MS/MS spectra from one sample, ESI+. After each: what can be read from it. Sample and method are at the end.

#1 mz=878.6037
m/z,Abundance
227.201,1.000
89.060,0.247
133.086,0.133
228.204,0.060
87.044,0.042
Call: Likely CCCCCCCCCCCC(=O)OCCOCCOCCOCCOCCOCCOCCOCCOCCOCCOCCOCCOCCOCCOCCO or a close isomer (C42H84O17, [M+NH4]+). Estimated probability 0.75. Eluted at 6.6 min.
Chance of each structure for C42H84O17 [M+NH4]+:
- CCCCCCCCCCCC(=O)OCCOCCOCCOCCOCCOCCOCCOCCOCCOCCOCCOCCOCCOCCOCCO (0.75)
- other (0.25)
Peak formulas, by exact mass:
- m/z 87.044 C4H7O2+
- m/z 89.060 C4H9O2+
- m/z 227.201 C14H27O2+

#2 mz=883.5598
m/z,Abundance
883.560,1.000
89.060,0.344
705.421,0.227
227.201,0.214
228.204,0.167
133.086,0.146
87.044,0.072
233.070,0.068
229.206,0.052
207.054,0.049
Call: Likely CCCCCCCCCCCC(=O)OCCOCCOCCOCCOCCOCCOCCOCCOCCOCCOCCOCCOCCOCCOCCO or a close isomer (C42H84O17, [M+Na]+). This ion alone may not settle the call. Estimated probability 0.71. Eluted at 6.6 min.
Peak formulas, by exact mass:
- m/z 87.044 C4H7O2+
- m/z 89.060 C4H9O2+
- m/z 227.201 C14H27O2+
- m/z 883.560 C42H84NaO17+ (precursor)

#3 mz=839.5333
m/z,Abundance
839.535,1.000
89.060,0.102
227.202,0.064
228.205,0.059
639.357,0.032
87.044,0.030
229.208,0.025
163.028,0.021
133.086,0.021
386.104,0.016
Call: Ion formula probably C40H80NaO16+. A better scan would help confirm this. Eluted at 6.6 min.

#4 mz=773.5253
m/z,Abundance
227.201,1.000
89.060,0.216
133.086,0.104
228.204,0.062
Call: Likely CCCCCCCCCCCC(=O)OCCOCCOCCOCCOCCOCCOCCOCCOCCOCCOCCOCCOCCO or a close isomer (C38H76O15, [M+H]+). Estimated probability 0.73. Eluted at 6.6 min.
Chance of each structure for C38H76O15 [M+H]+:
- CCCCCCCCCCCC(=O)OCCOCCOCCOCCOCCOCCOCCOCCOCCOCCOCCOCCOCCO (0.73)
- other (0.27)
Peak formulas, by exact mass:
- m/z 89.060 C4H9O2+
- m/z 227.201 C14H27O2+

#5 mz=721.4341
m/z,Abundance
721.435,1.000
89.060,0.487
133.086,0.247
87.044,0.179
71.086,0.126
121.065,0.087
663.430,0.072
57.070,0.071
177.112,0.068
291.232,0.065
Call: Likely CCCCCCCCCCCC(=O)OCCOCCOCCOCCOCCOCCOCCOCCOCCOCCOCC(=O)O or a close isomer (C34H66O14, [M+Na]+). Estimated probability 0.72. Eluted at 6.6 min.
Chance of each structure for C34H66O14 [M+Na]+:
- CCCCCCCCCCCC(=O)OCCOCCOCCOCCOCCOCCOCCOCCOCCOCCOCC(=O)O (0.72)
- other (0.28)
Peak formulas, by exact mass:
- m/z 57.070 C4H9+
- m/z 71.086 C5H11+
- m/z 87.044 C4H7O2+
- m/z 89.060 C4H9O2+
- m/z 121.065 C8H9O+
- m/z 177.112 C8H17O4+
- m/z 291.232 C19H31O2+
- m/z 721.435 C34H66NaO14+ (precursor)

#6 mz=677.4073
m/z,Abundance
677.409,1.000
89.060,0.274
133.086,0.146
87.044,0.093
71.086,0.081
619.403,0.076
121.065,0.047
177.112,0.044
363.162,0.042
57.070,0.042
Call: [M+Na]+ of C32H62O13; a weak lead is CCCCCCCCCCCC(=O)OCCOCCOCCOCCOCCOCCOCCOCCOCCOCC(=O)O or something close to it. Estimated probability 0.65. Eluted at 6.7 min.
Chance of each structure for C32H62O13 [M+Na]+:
- CCCCCCCCCCCC(=O)OCCOCCOCCOCCOCCOCCOCCOCCOCCOCC(=O)O (0.65)
- other (0.35)
Peak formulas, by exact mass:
- m/z 57.070 C4H9+
- m/z 71.086 C5H11+
- m/z 87.044 C4H7O2+
- m/z 89.060 C4H9O2+
- m/z 121.065 C8H9O+
- m/z 177.112 C8H17O4+
- m/z 363.162 C14H28NaO9+
- m/z 677.409 C32H62NaO13+ (precursor)

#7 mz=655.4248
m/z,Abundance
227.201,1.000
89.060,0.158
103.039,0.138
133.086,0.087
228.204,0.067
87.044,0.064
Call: [M+H]+ of C32H62O13; a weak lead is CCCCCCCCCCCC(=O)OCCOCCOCCOCCOCCOCCOCCOCCOCCOCC(=O)O or something close to it. Estimated probability 0.67. Eluted at 6.7 min.
Chance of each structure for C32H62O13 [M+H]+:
- CCCCCCCCCCCC(=O)OCCOCCOCCOCCOCCOCCOCCOCCOCCOCC(=O)O (0.67)
- other (0.33)
Peak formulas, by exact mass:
- m/z 87.044 C4H7O2+
- m/z 89.060 C4H9O2+
- m/z 103.039 C4H7O3+
- m/z 227.201 C14H27O2+

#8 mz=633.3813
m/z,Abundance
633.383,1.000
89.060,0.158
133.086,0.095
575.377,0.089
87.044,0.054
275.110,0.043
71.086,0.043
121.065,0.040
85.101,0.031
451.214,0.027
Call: C30H58NaO12+; most likely C30H58O12 as [M+Na]+. No structure assigned. Likely class: Carboxylic acids and derivatives. This ion alone may not settle the call. Estimated probability 0.87. Eluted at 6.7 min.
Peak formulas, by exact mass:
- m/z 71.086 C5H11+
- m/z 85.101 C6H13+
- m/z 87.044 C4H7O2+
- m/z 89.060 C4H9O2+
- m/z 121.065 C8H9O+
- m/z 275.110 C10H20NaO7+
- m/z 451.214 C18H36NaO11+
- m/z 633.383 C30H58NaO12+ (precursor)

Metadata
Species: Homo sapiens
Acquired on: Q Exactive
Study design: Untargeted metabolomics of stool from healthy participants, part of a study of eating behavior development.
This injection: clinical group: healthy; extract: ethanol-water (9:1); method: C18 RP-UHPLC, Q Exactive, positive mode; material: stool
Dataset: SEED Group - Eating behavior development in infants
